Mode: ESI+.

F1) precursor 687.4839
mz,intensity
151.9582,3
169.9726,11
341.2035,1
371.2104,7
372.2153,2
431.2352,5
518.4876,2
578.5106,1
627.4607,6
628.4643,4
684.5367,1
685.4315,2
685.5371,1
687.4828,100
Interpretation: Ion formula probably C39H68NaO8+. It comes off at 544 s.

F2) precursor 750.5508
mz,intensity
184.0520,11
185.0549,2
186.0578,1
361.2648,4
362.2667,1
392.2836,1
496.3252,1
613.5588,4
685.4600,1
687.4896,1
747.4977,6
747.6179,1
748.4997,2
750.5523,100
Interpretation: Ion formula probably C41H77NNaO9+. This ion alone may not settle the call. It comes off at 554 s.

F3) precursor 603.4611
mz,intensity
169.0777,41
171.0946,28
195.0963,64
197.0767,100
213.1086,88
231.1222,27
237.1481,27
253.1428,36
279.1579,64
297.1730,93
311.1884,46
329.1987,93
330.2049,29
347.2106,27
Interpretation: No annotation. It comes off at 556 s.

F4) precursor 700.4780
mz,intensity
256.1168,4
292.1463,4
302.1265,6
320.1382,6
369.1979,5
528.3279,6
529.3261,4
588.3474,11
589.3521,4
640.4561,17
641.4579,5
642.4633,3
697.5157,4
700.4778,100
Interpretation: Neutral losses: C2H4O2 to 640.4561. It comes off at 572 s.

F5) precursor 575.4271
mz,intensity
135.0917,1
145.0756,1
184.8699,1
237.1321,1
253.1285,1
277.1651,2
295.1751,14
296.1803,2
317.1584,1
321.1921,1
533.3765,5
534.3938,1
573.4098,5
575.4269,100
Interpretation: Fragments with one fitting formula: 145.0756 C9H9N2+, 135.0917 C8H11N2+. It comes off at 582 s.

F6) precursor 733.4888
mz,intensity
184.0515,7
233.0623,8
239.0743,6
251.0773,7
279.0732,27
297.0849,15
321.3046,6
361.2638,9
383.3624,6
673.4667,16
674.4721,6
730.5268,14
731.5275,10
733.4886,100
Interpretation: Neutral losses: C2H4O2 to 673.4667. It comes off at 598 s.

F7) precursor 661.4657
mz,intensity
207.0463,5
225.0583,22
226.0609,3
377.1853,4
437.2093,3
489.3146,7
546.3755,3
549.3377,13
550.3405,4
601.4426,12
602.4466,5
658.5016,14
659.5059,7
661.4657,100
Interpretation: Ion formula probably C37H66NaO8+. It comes off at 612 s.

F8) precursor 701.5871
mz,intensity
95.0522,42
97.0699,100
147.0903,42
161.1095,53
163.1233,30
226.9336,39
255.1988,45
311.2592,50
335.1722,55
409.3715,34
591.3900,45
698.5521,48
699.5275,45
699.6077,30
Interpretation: Fragments with one fitting formula: 163.1233 C10H15N2+. It comes off at 647 s.

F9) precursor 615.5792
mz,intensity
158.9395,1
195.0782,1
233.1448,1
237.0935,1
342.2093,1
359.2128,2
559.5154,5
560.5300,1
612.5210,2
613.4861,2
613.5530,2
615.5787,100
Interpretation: Likely inorganic or metal-containing ion. A better scan would help confirm this. Estimated probability 0.78. It comes off at 668 s.

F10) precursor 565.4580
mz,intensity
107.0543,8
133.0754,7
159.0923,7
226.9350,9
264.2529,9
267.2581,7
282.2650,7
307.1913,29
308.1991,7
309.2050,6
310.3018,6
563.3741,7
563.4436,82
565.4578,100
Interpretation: Ranked ion formulas (unconfirmed): C33H61N2O5+ 0.14. It comes off at 681 s.

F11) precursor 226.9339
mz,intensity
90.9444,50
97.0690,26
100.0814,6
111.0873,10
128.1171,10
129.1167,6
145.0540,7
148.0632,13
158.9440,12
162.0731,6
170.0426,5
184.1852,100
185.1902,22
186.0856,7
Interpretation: Likely inorganic or metal-containing ion. A better scan would help confirm this. Estimated probability 0.78. It comes off at 733 s.

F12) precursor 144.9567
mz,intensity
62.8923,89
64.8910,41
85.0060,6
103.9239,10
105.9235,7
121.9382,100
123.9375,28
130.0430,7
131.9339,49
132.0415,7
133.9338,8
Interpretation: Likely inorganic or metal-containing ion. Estimated probability 0.80. It comes off at 733 s.

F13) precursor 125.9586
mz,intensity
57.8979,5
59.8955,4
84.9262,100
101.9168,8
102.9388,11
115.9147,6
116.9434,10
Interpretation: Likely inorganic or metal-containing ion. Estimated probability 0.80. It comes off at 741 s.

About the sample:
Species: Lobophytum sp.
Acquired on: maXis
Material: soft coral extract
Study: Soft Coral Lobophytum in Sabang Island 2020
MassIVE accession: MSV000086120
